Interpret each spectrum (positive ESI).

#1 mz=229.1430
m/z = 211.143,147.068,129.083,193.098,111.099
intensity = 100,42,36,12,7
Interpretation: Best ion formula, uncertain: C12H21O4+. A better scan would help confirm this. Some main peaks are unassigned, so the spectrum may be mixed. It comes off at 69 s.

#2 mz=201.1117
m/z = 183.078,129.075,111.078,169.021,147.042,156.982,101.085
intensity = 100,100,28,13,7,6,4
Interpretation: Best ion formula, uncertain: C10H17O4+. A better scan would help confirm this. Some main peaks are unassigned, so the spectrum may be mixed. It comes off at 69 s.

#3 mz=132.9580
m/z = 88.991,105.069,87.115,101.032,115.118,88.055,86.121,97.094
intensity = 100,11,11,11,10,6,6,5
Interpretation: Likely inorganic or metal-containing ion. A better scan would help confirm this. It comes off at 72 s.

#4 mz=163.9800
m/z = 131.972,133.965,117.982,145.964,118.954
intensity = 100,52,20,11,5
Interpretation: Likely inorganic or metal-containing ion. A better scan would help confirm this. It comes off at 89 s.

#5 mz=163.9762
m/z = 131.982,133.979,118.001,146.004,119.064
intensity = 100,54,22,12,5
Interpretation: Likely inorganic or metal-containing ion. A better scan would help confirm this. It comes off at 90 s.

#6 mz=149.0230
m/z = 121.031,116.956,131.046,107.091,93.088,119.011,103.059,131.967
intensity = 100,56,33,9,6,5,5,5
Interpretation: Best ion formula, uncertain: C8H5O3+. A better scan would help confirm this. It comes off at 91 s.

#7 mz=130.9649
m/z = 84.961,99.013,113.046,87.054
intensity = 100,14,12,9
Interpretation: Likely inorganic or metal-containing ion. A better scan would help confirm this. It comes off at 92 s.

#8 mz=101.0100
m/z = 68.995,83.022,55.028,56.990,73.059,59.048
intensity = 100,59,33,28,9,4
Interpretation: Likely inorganic or metal-containing ion. A better scan would help confirm this. It comes off at 92 s.

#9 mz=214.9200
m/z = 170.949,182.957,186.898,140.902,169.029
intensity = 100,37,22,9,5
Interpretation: Likely inorganic or metal-containing ion. A better scan would help confirm this. It comes off at 94 s.

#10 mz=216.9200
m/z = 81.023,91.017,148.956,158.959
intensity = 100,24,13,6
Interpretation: Likely inorganic or metal-containing ion. A better scan would help confirm this. It comes off at 109 s.

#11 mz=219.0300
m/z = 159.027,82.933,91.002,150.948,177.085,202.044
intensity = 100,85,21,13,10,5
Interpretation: Likely inorganic or metal-containing ion. A better scan would help confirm this. It comes off at 110 s.

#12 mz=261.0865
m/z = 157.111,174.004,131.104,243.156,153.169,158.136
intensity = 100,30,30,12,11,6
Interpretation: Likely 4-(2-Hydroxyethyl)-1-piperazineethanesulfonic acid, O=S(=O)(O)CCN1CCN(CCO)CC1 (C8H18N2O4S, [M+Na]+). A better scan would help confirm this. It comes off at 111 s.
Candidates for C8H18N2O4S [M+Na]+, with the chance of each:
  0.88 4-(2-Hydroxyethyl)-1-piperazineethanesulfonic acid, O=S(=O)(O)CCN1CCN(CCO)CC1
  0.12 other

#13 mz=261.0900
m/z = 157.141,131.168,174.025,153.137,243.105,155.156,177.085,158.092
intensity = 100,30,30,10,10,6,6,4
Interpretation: Best ion formula, uncertain: C8H18N2NaO4S+. A better scan would help confirm this. Some main peaks are unassigned, so the spectrum may be mixed. It comes off at 114 s.

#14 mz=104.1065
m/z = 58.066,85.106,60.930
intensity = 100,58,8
assignment = C3H8N+ (loss of C2H6O),-,-
Interpretation: Best ion formula, uncertain: C5H14NO+. It comes off at 114 s.

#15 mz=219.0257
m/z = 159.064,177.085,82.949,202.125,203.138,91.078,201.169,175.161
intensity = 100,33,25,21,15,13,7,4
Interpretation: Likely inorganic or metal-containing ion. A better scan would help confirm this. It comes off at 115 s.

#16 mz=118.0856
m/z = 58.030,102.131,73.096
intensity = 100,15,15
assignment = C2H4NO+ (loss of C3H8O),-,-
Interpretation: Best ion formula, uncertain: C5H12NO2+. It comes off at 115 s.

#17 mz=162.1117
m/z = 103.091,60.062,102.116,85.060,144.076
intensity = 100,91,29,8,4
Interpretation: Best ion formula, uncertain: C7H16NO3+. A better scan would help confirm this. Some main peaks are unassigned, so the spectrum may be mixed. It comes off at 119 s.

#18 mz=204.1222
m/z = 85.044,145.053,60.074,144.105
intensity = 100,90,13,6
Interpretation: Composition C9H18NO4+; not identified further. A better scan would help confirm this. Some main peaks are unassigned, so the spectrum may be mixed. It comes off at 124 s.

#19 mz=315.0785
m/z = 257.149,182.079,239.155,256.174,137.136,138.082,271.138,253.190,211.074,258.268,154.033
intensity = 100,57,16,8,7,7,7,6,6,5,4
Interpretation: Best ion formula, uncertain: C10H16N2NaO8+. A better scan would help confirm this. Some main peaks are unassigned, so the spectrum may be mixed. It comes off at 137 s.

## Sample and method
Organism or sample type: Homo sapiens
Instrument: LTQ Orbitrap Velos (Thermo Scientific)
Preparation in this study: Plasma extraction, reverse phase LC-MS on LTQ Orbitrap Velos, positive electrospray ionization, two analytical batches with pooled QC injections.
Material: maternal plasma
Study: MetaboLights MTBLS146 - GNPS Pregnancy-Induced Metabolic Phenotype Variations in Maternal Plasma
